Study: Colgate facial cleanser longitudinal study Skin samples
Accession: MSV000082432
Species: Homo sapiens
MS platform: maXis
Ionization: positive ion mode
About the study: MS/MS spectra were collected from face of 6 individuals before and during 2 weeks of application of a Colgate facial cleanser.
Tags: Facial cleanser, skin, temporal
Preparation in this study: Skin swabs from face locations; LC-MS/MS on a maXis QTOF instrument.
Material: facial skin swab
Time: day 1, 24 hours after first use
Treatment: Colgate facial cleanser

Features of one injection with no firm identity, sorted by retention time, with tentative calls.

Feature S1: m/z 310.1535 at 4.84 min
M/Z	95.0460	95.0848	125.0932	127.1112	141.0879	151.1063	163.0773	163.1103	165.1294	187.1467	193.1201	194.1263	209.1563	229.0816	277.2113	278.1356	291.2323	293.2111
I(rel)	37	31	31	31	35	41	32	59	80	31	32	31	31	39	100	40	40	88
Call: Low-mass fragments fit 151.1063 C5H15N2O3+, 95.0848 C7H11+. No formula scored well. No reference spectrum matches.

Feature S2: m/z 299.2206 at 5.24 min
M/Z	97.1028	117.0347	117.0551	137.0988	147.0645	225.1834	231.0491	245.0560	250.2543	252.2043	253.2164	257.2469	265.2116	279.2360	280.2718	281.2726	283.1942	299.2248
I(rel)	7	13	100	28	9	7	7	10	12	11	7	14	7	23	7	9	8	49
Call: Best ion formula, uncertain: C17H31O4+.

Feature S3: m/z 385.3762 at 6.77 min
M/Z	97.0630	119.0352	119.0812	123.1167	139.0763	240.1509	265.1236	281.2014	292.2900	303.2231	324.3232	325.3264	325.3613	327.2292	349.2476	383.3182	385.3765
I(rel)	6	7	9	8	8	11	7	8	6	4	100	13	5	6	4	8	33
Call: Low-mass fragments fit 123.1167 C9H15+, 119.0812 C4H11N2O2+. Ranked ion formulas (unconfirmed): C23H49N2O2+ 0.09. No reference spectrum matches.

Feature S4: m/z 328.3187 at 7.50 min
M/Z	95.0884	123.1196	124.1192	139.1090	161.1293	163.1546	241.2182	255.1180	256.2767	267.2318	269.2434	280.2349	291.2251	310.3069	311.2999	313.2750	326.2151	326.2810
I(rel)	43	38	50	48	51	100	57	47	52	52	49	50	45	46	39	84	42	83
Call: Precursor loses H2O to 310.3069. No formula scored well. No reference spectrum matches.

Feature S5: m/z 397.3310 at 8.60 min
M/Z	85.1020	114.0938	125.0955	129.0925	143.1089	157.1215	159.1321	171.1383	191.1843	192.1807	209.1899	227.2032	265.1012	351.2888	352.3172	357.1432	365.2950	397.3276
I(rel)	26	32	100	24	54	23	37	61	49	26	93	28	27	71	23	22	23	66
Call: Ion C24H45O4+, likely [M+H]+ of C24H44O4; structure open.
